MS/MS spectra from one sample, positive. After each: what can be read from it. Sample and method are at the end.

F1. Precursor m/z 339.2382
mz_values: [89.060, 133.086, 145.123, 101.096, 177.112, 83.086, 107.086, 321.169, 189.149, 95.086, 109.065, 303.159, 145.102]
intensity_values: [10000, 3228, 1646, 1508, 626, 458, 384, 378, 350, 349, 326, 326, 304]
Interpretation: Tentatively CCCCOCCOCCOCCOCCOCCOCCO (C16H34O7, [M+H]+). Class: Organooxygen compounds. Estimated probability 0.63. RT 6.1 min.
Candidates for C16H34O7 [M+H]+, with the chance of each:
  CCCCOCCOCCOCCOCCOCCOCCO, p=0.63
  CCC(C)C(O)COCCOCCOCCOCCOCCO, p=0.04
  something else, p=0.33
Peaks:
  177.112 C8H17O4+
  145.123 C8H17O2+
  133.086 C6H13O3+
  101.096 C6H13O+
  89.060 C4H9O2+
  83.086 C6H11+

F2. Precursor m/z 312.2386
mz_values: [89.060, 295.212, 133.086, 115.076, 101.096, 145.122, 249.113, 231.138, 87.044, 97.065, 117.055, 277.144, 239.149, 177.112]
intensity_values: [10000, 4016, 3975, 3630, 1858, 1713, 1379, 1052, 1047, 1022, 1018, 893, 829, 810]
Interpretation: Tentatively 2-[2-[2-[2-(2-butoxyethoxy)ethoxy]ethoxy]ethoxy]ethanol, CCCCOCCOCCOCCOCCOCCO (C14H30O6, [M+NH4]+). Estimated probability 0.60. RT 5.9 min.
Candidates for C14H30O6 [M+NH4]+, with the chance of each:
  2-[2-[2-[2-(2-butoxyethoxy)ethoxy]ethoxy]ethoxy]ethanol, CCCCOCCOCCOCCOCCOCCO, p=0.60
  something else, p=0.40
Peaks:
  295.212 C14H31O6+
  239.149 C10H23O6+
  145.122 C8H17O2+
  133.086 C6H13O3+
  117.055 C5H9O3+
  115.076 C6H11O2+
  101.096 C6H13O+
  97.065 C6H9O+
  89.060 C4H9O2+
  87.044 C4H7O2+

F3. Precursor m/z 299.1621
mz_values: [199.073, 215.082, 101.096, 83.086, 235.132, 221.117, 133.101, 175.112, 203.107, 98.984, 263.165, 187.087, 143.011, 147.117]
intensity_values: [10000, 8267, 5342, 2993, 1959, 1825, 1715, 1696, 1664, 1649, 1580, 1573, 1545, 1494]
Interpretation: Tentatively Bis(2-butoxyethyl) hydrogen phosphate, CCCCOCCOP(=O)(O)OCCOCCCC (C12H27O6P, [M+H]+). Estimated probability 0.59. RT 6.1 min.
Candidates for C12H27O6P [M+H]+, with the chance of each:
  Bis(2-butoxyethyl) hydrogen phosphate, CCCCOCCOP(=O)(O)OCCOCCCC, p=0.59
  something else, p=0.41
Peaks:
  199.073 C6H16O5P+
  147.117 C11H15+
  143.011 C2H8O5P+
  133.101 C10H13+
  101.096 C6H13O+
  98.984 H4O4P+
  83.086 C6H11+

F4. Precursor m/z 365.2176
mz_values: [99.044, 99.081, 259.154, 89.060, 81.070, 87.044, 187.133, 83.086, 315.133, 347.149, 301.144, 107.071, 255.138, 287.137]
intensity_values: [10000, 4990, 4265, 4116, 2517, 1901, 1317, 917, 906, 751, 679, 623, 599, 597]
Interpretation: Ion C17H33O8+, likely [M+H]+ of C17H32O8; structure open. Estimated probability 0.74. RT 6.0 min.
Peaks:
  259.154 C13H23O5+
  187.133 C10H19O3+
  107.071 C4H11O3+
  99.081 C6H11O+
  99.044 C5H7O2+
  89.060 C4H9O2+
  87.044 C4H7O2+
  83.086 C6H11+
  81.070 C6H9+

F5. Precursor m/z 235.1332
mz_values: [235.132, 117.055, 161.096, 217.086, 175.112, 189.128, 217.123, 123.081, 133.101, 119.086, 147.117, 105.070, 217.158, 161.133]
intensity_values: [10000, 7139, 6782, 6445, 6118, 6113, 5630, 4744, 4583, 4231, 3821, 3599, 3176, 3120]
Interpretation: Ion C14H19O3+, likely [M+H]+ of C14H18O3; structure open. Estimated probability 0.84. RT 6.1 min.
Peaks:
  235.132 C14H19O3+ precursor
  217.123 C14H17O2+
  189.128 C13H17O+
  175.112 C12H15O+
  161.133 C12H17+
  161.096 C11H13O+
  147.117 C11H15+
  133.101 C10H13+
  123.081 C8H11O+
  119.086 C9H11+
  117.055 C5H9O3+
  105.070 C8H9+

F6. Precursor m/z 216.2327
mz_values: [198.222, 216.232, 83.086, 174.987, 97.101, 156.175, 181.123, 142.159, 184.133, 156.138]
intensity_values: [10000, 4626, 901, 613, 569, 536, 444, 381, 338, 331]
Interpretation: A weak lead: SPB 13:0;O, C13H29NO, [M+H]+. Estimated probability 0.56. RT 6.0 min.
Peaks:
  216.232 C13H30NO+ precursor
  198.222 C13H28N+
  156.175 C10H22N+
  97.101 C7H13+
  83.086 C6H11+

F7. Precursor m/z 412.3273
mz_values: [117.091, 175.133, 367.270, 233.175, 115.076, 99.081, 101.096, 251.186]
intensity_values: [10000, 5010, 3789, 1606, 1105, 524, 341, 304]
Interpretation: Ion formula probably C20H46NO7+. Estimated probability 0.59. RT 6.2 min.
Candidates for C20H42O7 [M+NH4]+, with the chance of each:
  CCOCC(C)OCC(C)OCC(C)OCC(C)OCC(C)OCC(C)O, p=0.32
  CCOC(C)COC(C)COC(C)COC(C)COC(C)COC(C)CO, p=0.15
  something else, p=0.53
Peaks:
  367.270 C18H39O7+
  175.133 C9H19O3+
  117.091 C6H13O2+
  115.076 C6H11O2+
  99.081 C6H11O+

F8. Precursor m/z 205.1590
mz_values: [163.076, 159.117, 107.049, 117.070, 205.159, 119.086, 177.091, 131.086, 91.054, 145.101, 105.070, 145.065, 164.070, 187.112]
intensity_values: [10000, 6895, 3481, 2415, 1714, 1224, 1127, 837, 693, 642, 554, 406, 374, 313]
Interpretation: The ion is C14H21O+. Estimated probability 1.00. RT 6.2 min.
Peaks:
  205.159 C14H21O+ precursor
  159.117 C12H15+
  145.101 C11H13+
  131.086 C10H11+
  119.086 C9H11+
  117.070 C9H9+
  107.049 C7H7O+
  105.070 C8H9+
  91.054 C7H7+

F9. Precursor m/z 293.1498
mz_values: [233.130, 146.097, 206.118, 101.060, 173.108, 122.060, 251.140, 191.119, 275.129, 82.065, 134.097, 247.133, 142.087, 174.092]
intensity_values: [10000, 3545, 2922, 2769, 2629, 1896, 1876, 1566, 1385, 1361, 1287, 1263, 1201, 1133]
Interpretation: Ion formula probably C15H21N2O4+. Estimated probability 0.79. RT 6.2 min.
Peaks:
  251.140 C13H19N2O3+
  206.118 C12H16NO2+
  191.119 C11H15N2O+
  174.092 C11H12NO+
  173.108 C11H13N2+
  146.097 C10H12N+
  142.087 C7H12NO2+
  134.097 C9H12N+
  122.060 C7H8NO+
  101.060 C5H9O2+
  82.065 C5H8N+

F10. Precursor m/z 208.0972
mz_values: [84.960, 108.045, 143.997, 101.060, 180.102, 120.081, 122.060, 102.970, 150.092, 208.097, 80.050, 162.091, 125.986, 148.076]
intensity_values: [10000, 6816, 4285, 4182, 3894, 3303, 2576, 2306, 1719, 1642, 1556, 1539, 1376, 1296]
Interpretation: Reads as calcium adduct ion (CaC5H18N3O3+). Estimated probability 0.67. RT 5.9 min.

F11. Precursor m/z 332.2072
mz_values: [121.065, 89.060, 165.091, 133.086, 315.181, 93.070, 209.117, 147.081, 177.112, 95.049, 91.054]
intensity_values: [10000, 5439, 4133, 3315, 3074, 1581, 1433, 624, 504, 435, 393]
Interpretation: Likely 2-[2-[2-[2-(2-phenoxyethoxy)ethoxy]ethoxy]ethoxy]ethanol, OCCOCCOCCOCCOCCOc1ccccc1 (C16H26O6, [M+NH4]+). Estimated probability 0.76. RT 6.4 min.
Candidates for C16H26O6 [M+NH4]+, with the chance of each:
  2-[2-[2-[2-(2-phenoxyethoxy)ethoxy]ethoxy]ethoxy]ethanol, OCCOCCOCCOCCOCCOc1ccccc1, p=0.76
  something else, p=0.24
Peaks:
  315.181 C16H27O6+
  177.112 C8H17O4+
  165.091 C10H13O2+
  147.081 C10H11O+
  133.086 C6H13O3+
  121.065 C8H9O+
  95.049 C6H7O+
  93.070 C7H9+
  89.060 C4H9O2+

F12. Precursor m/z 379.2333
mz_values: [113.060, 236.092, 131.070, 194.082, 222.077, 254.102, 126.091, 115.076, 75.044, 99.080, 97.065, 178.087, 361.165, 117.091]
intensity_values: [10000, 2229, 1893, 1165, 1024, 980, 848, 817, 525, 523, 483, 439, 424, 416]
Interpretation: Ion formula probably C18H35O8+. This ion alone may not settle the call. Estimated probability 0.69. RT 6.5 min.
Peaks:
  131.070 C6H11O3+
  117.091 C6H13O2+
  115.076 C6H11O2+
  113.060 C6H9O2+
  99.080 C6H11O+
  97.065 C6H9O+
  75.044 C3H7O2+

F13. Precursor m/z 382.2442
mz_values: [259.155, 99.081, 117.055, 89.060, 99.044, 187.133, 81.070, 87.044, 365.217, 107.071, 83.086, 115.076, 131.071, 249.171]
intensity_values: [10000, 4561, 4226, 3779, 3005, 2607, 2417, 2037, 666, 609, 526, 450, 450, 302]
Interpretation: Ion C17H36NO8+, likely [M+NH4]+ of C17H32O8; structure open. Estimated probability 0.94. RT 6.0 min.
Peaks:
  365.217 C17H33O8+
  187.133 C10H19O3+
  131.071 C6H11O3+
  117.055 C5H9O3+
  115.076 C6H11O2+
  107.071 C4H11O3+
  99.081 C6H11O+
  99.044 C5H7O2+
  89.060 C4H9O2+
  87.044 C4H7O2+
  83.086 C6H11+
  81.070 C6H9+

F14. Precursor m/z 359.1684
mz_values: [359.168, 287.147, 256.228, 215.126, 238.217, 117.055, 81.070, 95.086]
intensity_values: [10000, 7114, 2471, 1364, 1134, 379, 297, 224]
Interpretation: Ion C15H28NaO8+, likely [M+Na]+ of C15H28O8; structure open. A better scan would help confirm this. Estimated probability 0.91. RT 6.0 min.
Candidates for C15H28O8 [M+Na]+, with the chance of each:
  C=COCCOCCOCCOCCOCCOCCC(=O)O, p=0.11
  something else, p=0.89
Peaks:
  359.168 C15H28NaO8+ precursor
  287.147 C12H24NaO6+
  215.126 C9H20NaO4+
  117.055 C5H9O3+
  81.070 C6H9+

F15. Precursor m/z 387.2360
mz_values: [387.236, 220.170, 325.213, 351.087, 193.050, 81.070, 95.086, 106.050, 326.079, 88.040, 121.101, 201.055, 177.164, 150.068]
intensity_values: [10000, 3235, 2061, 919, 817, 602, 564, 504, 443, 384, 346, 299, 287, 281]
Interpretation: The ion is C18H36NaO7+. This ion alone may not settle the call. RT 6.5 min.

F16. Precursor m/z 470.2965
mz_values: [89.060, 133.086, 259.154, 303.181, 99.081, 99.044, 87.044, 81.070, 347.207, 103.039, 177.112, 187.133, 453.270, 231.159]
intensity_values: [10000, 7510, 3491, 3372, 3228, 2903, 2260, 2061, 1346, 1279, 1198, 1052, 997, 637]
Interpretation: Ion C21H44NO10+, likely [M+NH4]+ of C21H40O10; structure open. Estimated probability 0.89. RT 6.3 min.
Peaks:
  453.270 C21H41O10+
  231.159 C12H23O4+
  187.133 C10H19O3+
  177.112 C8H17O4+
  133.086 C6H13O3+
  103.039 C4H7O3+
  99.081 C6H11O+
  99.044 C5H7O2+
  89.060 C4H9O2+
  87.044 C4H7O2+
  81.070 C6H9+

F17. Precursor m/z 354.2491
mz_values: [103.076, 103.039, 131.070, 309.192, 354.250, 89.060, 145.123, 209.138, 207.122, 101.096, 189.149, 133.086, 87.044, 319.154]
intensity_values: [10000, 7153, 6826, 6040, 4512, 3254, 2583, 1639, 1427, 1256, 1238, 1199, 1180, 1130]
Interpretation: Ion C16H36NO7+, likely [M+NH4]+ of C16H32O7; structure open. Estimated probability 0.81. RT 6.1 min.
Peaks:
  354.250 C16H36NO7+ precursor
  309.192 C14H29O7+
  209.138 C9H21O5+
  207.122 C9H19O5+
  189.149 C10H21O3+
  145.123 C8H17O2+
  133.086 C6H13O3+
  131.070 C6H11O3+
  103.076 C5H11O2+
  103.039 C4H7O3+
  101.096 C6H13O+
  89.060 C4H9O2+
  87.044 C4H7O2+

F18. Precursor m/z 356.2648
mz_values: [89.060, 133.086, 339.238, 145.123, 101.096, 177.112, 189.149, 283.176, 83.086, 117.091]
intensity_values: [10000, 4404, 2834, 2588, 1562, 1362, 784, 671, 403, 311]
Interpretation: Likely CCCCOCCOCCOCCOCCOCCOCCO (C16H34O7, [M+NH4]+). Estimated probability 0.70. RT 6.1 min.
Candidates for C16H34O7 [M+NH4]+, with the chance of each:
  CCCCOCCOCCOCCOCCOCCOCCO, p=0.70
  CC(C)COCCOCCOCCOCCOCCOCCO, p=0.03
  something else, p=0.27
Peaks:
  339.238 C16H35O7+
  283.176 C12H27O7+
  189.149 C10H21O3+
  177.112 C8H17O4+
  145.123 C8H17O2+
  133.086 C6H13O3+
  101.096 C6H13O+
  89.060 C4H9O2+
  83.086 C6H11+

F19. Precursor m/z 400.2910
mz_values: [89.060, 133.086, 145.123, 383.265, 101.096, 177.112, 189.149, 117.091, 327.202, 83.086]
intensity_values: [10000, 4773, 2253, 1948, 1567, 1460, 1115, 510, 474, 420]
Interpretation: Likely CCCCOCCOCCOCCOCCOCCOCCOCCO (C18H38O8, [M+NH4]+). Estimated probability 0.72. RT 6.2 min.
Candidates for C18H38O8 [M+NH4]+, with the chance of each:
  CCCCOCCOCCOCCOCCOCCOCCOCCO, p=0.72
  something else, p=0.28
Peaks:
  383.265 C18H39O8+
  327.202 C14H31O8+
  189.149 C10H21O3+
  177.112 C8H17O4+
  145.123 C8H17O2+
  133.086 C6H13O3+
  117.091 C6H13O2+
  101.096 C6H13O+
  89.060 C4H9O2+
  83.086 C6H11+

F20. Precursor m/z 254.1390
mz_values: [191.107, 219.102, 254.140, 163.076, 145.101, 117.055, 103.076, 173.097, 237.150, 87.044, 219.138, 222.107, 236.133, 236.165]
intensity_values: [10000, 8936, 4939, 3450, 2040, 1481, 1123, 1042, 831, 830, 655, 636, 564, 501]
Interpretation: Likely Ibuprofen carboxy acid, CC(Cc1ccc(C(C)C(=O)O)cc1)C(=O)O (C13H16O4, [M+NH4]+). Estimated probability 0.78. RT 6.5 min.
Candidates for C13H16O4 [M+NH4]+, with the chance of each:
  Ibuprofen carboxy acid, CC(Cc1ccc(C(C)C(=O)O)cc1)C(=O)O, p=0.78
  something else, p=0.22
Peaks:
  254.140 C13H20NO4+ precursor
  219.102 C13H15O3+
  191.107 C12H15O2+
  173.097 C12H13O+
  163.076 C10H11O2+
  145.101 C11H13+
  117.055 C5H9O3+
  103.076 C5H11O2+
  87.044 C4H7O2+

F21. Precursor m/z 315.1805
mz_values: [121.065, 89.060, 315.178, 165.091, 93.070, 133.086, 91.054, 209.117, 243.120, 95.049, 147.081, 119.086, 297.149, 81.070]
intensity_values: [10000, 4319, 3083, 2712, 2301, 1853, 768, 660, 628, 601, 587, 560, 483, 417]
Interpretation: Tentatively 2-[2-[2-[2-(2-phenoxyethoxy)ethoxy]ethoxy]ethoxy]ethanol, OCCOCCOCCOCCOCCOc1ccccc1 (C16H26O6, [M+H]+). Estimated probability 0.70. RT 6.4 min.
Candidates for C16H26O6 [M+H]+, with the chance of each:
  2-[2-[2-[2-(2-phenoxyethoxy)ethoxy]ethoxy]ethoxy]ethanol, OCCOCCOCCOCCOCCOc1ccccc1, p=0.70
  something else, p=0.30
Peaks:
  315.178 C16H27O6+ precursor
  209.117 C12H17O3+
  165.091 C10H13O2+
  147.081 C10H11O+
  133.086 C6H13O3+
  121.065 C8H9O+
  119.086 C9H11+
  95.049 C6H7O+
  93.070 C7H9+
  91.054 C7H7+
  89.060 C4H9O2+
  81.070 C6H9+

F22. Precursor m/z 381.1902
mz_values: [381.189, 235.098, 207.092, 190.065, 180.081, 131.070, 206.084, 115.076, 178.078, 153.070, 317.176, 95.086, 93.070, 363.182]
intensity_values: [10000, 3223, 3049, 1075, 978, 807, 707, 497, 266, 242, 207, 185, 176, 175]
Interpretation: Fragments with one fitting formula: 131.070 C6H11O3+, 115.076 C6H11O2+, 95.086 C7H11+, 93.070 C7H9+. RT 6.6 min.

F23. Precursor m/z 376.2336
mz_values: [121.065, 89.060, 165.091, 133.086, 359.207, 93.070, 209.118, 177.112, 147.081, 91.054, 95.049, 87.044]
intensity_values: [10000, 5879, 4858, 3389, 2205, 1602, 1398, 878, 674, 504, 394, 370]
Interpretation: Likely OCCOCCOCCOCCOCCOCCOc1ccccc1 (C18H30O7, [M+NH4]+). Estimated probability 0.78. RT 6.6 min.
Candidates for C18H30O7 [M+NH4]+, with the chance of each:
  OCCOCCOCCOCCOCCOCCOc1ccccc1, p=0.78
  something else, p=0.22
Peaks:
  359.207 C18H31O7+
  177.112 C8H17O4+
  165.091 C10H13O2+
  147.081 C10H11O+
  133.086 C6H13O3+
  121.065 C8H9O+
  93.070 C7H9+
  91.054 C7H7+
  89.060 C4H9O2+

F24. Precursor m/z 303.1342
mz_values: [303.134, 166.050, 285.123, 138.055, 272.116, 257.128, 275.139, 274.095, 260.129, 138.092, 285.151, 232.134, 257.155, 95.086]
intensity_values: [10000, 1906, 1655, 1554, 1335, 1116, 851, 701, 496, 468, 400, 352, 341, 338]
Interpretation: Ion C16H19N2O4+, likely [M+H]+ of C16H18N2O4; structure open. Estimated probability 0.81. RT 6.3 min.
Peaks:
  303.134 C16H19N2O4+ precursor
  275.139 C15H19N2O3+
  274.095 C14H14N2O4+•
  272.116 C15H16N2O3+•
  260.129 C15H18NO3+
  257.128 C15H17N2O2+
  232.134 C14H18NO2+
  166.050 C8H8NO3+
  138.092 C8H12NO+
  138.055 C7H8NO2+
  95.086 C7H11+

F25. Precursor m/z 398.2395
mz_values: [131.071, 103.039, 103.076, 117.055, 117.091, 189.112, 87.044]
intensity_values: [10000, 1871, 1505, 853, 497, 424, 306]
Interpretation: Ion C17H36NO9+, likely [M+NH4]+ of C17H32O9; structure open. Estimated probability 0.73. RT 6.0 min.
Peaks:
  189.112 C9H17O4+
  131.071 C6H11O3+
  117.091 C6H13O2+
  117.055 C5H9O3+
  103.076 C5H11O2+
  103.039 C4H7O3+

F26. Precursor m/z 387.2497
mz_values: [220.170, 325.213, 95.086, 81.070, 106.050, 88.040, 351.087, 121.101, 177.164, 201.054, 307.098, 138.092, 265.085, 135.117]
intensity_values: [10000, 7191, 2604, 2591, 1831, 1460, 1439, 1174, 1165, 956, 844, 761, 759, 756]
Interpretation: Likely O=C(NC1CCC(CC2CCC(NC(=O)OCCO)CC2)CC1)OCCO (C19H34N2O6, [M+H]+). Estimated probability 0.71. RT 6.5 min.
Candidates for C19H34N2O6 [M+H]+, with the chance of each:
  O=C(NC1CCC(CC2CCC(NC(=O)OCCO)CC2)CC1)OCCO, p=0.71
  something else, p=0.29
Peaks:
  325.213 C17H29N2O4+
  220.170 C14H22NO+
  201.054 C12H9O3+
  177.164 C13H21+
  138.092 C8H12NO+
  135.117 C10H15+
  121.101 C9H13+
  106.050 C3H8NO3+
  95.086 C7H11+
  88.040 C3H6NO2+
  81.070 C6H9+

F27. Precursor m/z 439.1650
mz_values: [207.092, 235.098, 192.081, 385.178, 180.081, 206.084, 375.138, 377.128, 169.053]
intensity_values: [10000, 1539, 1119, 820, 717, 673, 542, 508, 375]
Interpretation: [M+H]+ of C22H23ClN6O2; a weak lead is CC(O)CCc1nc(Cl)c(CO)n1Cc1ccc(-c2ccccc2-c2nn[nH]n2)cc1 or something close to it. Estimated probability 0.52. RT 6.0 min.
Candidates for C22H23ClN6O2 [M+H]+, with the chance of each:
  CC(O)CCc1nc(Cl)c(CO)n1Cc1ccc(-c2ccccc2-c2nn[nH]n2)cc1, p=0.32
  CCCC(O)c1nc(Cl)c(CO)n1Cc1ccc(-c2ccccc2-c2nn[nH]n2)cc1, p=0.06
  something else, p=0.62
Peaks:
  385.178 C22H21N6O+
  377.128 C20H18ClN6+
  235.098 C14H11N4+
  207.092 C14H11N2+
  192.081 C14H10N+
  180.081 C13H10N+

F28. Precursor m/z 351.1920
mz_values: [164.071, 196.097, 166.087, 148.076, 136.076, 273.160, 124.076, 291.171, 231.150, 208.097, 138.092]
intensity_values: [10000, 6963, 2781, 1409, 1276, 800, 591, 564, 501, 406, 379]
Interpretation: Ion formula probably C18H27N2O5+. Estimated probability 0.75. RT 6.1 min.
Peaks:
  291.171 C16H23N2O3+
  273.160 C16H21N2O2+
  231.150 C14H19N2O+
  208.097 C11H14NO3+
  196.097 C10H14NO3+
  166.087 C9H12NO2+
  164.071 C9H10NO2+
  148.076 C9H10NO+
  136.076 C8H10NO+
  124.076 C7H10NO+

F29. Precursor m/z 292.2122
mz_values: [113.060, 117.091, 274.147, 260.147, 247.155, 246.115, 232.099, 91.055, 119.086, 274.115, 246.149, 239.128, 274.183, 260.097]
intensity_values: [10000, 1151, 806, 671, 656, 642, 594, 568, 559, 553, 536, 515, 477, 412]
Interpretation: Ion C14H30NO5+, likely [M+NH4]+ of C14H26O5; structure open. A better scan would help confirm this. Estimated probability 0.88. RT 6.0 min.
Peaks:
  247.155 C12H23O5+
  119.086 C9H11+
  117.091 C6H13O2+
  113.060 C6H9O2+
  91.055 C7H7+

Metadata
Source given for the study: environmental samples
Instrument: Q Exactive
Material: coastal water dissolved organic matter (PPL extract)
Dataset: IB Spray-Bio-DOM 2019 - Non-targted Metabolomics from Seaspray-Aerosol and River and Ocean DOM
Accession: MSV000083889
